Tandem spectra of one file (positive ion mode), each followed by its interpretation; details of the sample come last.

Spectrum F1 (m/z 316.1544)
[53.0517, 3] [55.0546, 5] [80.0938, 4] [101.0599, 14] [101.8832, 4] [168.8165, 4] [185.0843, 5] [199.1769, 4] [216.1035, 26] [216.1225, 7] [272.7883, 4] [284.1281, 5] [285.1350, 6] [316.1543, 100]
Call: The ion is C18H22NO4+. This scan alone may not settle the call. Observed at 1.5 min.

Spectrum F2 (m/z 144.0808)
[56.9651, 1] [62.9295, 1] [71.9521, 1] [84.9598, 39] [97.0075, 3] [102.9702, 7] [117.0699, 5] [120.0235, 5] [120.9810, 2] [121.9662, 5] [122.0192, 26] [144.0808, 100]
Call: Best ion formula, uncertain: C10H10N+. Possibly formed in the source. Observed at 1.5 min.

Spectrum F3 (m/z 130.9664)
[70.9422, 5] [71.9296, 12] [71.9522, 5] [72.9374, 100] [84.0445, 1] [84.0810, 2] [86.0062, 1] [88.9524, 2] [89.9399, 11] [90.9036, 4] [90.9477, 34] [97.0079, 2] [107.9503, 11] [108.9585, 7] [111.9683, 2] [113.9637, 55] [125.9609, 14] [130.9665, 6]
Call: Likely inorganic or metal-containing ion. Observed at 1.6 min.

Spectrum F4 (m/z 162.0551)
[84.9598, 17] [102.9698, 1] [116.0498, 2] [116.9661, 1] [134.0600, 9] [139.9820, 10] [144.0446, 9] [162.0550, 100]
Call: Best ion formula, uncertain: C9H8NO2+. Observed at 1.6 min.

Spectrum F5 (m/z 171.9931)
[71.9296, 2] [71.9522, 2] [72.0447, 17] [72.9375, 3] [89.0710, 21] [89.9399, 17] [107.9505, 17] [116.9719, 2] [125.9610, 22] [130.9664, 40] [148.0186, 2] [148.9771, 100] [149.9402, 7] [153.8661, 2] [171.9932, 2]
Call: Likely inorganic or metal-containing ion. Observed at 1.7 min.

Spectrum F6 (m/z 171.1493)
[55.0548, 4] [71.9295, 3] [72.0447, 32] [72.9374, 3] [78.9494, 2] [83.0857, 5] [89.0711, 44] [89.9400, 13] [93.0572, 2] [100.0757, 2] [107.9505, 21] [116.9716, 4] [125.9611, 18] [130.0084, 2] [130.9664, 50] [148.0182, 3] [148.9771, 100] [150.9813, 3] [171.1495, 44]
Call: Best ion formula, uncertain: C9H19N2O+. Some main peaks are unassigned, so the spectrum may be mixed. Observed at 1.7 min.

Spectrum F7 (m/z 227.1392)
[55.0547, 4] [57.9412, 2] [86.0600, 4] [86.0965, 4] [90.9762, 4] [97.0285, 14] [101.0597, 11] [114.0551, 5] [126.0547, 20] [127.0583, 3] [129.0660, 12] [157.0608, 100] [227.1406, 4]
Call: Tentatively pentobarbital, CCCC(C)C1(CC)C(=O)NC(=O)NC1=O (C11H18N2O3, [M+H]+). Observed at 1.7 min.
Candidates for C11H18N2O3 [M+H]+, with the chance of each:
- pentobarbital, CCCC(C)C1(CC)C(=O)NC(=O)NC1=O (0.62)
- Amobarbital, CCC1(CCC(C)C)C(=O)N=C(O)NC1=O (0.14)
- 5-ethyl-5-pentan-3-yl-1,3-diazinane-2,4,6-trione, CCC(CC)C1(CC)C(=O)NC(=O)NC1=O (0.08)
- not listed (0.16)
Peak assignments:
- 86.0965 = C5H12N+ (loss of C6H7NO3)
- 97.0285 = C5H5O2+ (loss of C6H14N2O)
- 101.0597 = C5H9O2+ (loss of C6H10N2O)
- 114.0551 = C5H8NO2+ (loss of C6H11NO)
- 126.0547 = C6H8NO2+ (loss of C5H11NO)
- 129.0660 = C5H9N2O2+ (loss of C6H10O)
- 157.0608 = C6H9N2O3+ (loss of C5H10)
- 227.1406 = C11H19N2O3+ (precursor)

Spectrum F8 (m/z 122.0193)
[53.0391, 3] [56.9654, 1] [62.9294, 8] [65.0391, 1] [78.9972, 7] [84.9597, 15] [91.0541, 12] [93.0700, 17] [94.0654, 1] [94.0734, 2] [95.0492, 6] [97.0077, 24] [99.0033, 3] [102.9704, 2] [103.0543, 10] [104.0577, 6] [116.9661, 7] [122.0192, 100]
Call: Formula: undetermined. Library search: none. Observed at 1.7 min.

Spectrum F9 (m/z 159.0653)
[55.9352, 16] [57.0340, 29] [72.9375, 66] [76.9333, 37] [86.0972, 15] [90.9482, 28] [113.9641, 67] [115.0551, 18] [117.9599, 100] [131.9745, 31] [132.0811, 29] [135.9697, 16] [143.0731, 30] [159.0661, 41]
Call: Low-mass fragments fit 57.0340 C3H5O+. Formula: undetermined. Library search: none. Observed at 1.9 min.

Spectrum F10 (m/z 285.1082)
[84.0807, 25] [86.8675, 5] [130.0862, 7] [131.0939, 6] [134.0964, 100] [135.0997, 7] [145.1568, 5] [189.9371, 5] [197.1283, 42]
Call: Formula candidates: C12H17N2O6+ 0.69. Top candidate: [M+H]+ of C12H16N2O6. Under C12H17N2O6+: main product ions: 197.1283 C10H17N2O2+, 134.0964 C9H12N+, 130.0862 C6H12NO2+, 84.0807 C5H10N+. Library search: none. Observed at 1.9 min.

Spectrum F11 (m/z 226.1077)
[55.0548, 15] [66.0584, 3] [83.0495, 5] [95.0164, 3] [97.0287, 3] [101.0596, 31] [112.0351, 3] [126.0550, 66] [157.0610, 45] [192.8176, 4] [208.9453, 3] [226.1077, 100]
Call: Best ion formula, uncertain: C11H16NO4+. Observed at 1.9 min.
Candidates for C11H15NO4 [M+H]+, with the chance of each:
- 5-(3-hydroxy-2-methyl-4-oxo-1-pyridinyl)pentanoic acid, Cc1c(O)c(=O)ccn1CCCCC(=O)O (0.35)
- not listed (0.65)
Peak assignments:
- 55.0548 = C4H7+ (loss of C7H9NO4)
- 83.0495 = C5H7O+ (loss of C6H9NO3)
- 97.0287 = C5H5O2+ (loss of C6H11NO2)
- 101.0596 = C5H9O2+ (loss of C6H7NO2)
- 126.0550 = C6H8NO2+ (loss of C5H8O2)
- 226.1077 = C11H16NO4+ (precursor)

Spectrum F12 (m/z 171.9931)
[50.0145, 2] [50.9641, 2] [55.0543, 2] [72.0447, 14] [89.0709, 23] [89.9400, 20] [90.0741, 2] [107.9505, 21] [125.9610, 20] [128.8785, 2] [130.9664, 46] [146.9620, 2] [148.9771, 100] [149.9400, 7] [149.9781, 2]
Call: Likely inorganic or metal-containing ion. Observed at 2.0 min.

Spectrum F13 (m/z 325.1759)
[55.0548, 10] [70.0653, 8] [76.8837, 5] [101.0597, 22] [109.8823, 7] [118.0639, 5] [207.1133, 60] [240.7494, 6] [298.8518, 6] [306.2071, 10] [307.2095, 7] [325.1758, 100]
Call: Best ion formula, uncertain: C16H25N2O5+. This scan alone may not settle the call. Observed at 2.0 min.
Candidates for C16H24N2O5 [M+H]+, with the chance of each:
- COc1ccnc(N(CCCCC(=O)O)C(=O)OC(C)(C)C)c1 (0.15)
- not listed (0.85)
Peak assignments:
- 55.0548 = C4H7+
- 70.0653 = C4H8N+
- 101.0597 = C5H9O2+
- 207.1133 = C11H15N2O2+ (loss of C5H10O3)
- 325.1758 = C16H25N2O5+ (precursor)

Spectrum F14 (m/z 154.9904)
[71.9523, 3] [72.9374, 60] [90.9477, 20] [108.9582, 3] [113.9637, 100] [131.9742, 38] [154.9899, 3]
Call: Likely inorganic or metal-containing ion. Observed at 2.0 min.

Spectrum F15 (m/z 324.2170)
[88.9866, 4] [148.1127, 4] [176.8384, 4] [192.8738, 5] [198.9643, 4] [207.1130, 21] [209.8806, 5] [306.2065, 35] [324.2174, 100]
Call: Best ion formula, uncertain: C18H30NO4+. Observed at 2.0 min.
Candidates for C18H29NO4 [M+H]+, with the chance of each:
- CCC(O)c1ccc(OCC(O)CN2CCCCC2)c(OC)c1 (0.16)
- not listed (0.84)
Peak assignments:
- 88.9866 = C2HO4+
- 148.1127 = C10H14N+ (loss of C8H16O4)
- 306.2065 = C18H28NO3+ (loss of H2O)
- 324.2174 = C18H30NO4+ (precursor)

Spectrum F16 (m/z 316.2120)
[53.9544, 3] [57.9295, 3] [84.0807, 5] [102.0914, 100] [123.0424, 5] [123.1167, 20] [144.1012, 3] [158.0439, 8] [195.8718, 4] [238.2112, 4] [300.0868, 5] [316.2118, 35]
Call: Ion C16H30NO5+, likely [M+H]+ of C16H29NO5; structure open. Observed at 2.1 min.
Candidates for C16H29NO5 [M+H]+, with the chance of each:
- COC(=O)CCC(=O)OCCN1C(C)(C)CC(O)CC1(C)C (0.11)
- CC1(C)CC(OC(=O)CCCC(=O)O)CC(C)(C)N1CCO (in silico) (0.03)
- COC(=O)CCC(=O)OC1CC(C)(C)N(CCO)C(C)(C)C1 (in silico) (0.03)
- not listed (0.83)
Peak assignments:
- 84.0807 = C5H10N+
- 102.0914 = C5H12NO+
- 123.1167 = C9H15+ (loss of C7H15NO5)
- 158.0439 = C6H8NO4+ (loss of C10H22O)
- 316.2118 = C16H30NO5+ (precursor)

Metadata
Source: Rattus norvegicus
MS platform: Q Exactive
Sample: setting: site MI; material: cecum; extract: 50% MeOH; method: C18 reverse phase, positive mode, Q Exactive
Project: CMI - SEED - Cecum Metabolomics
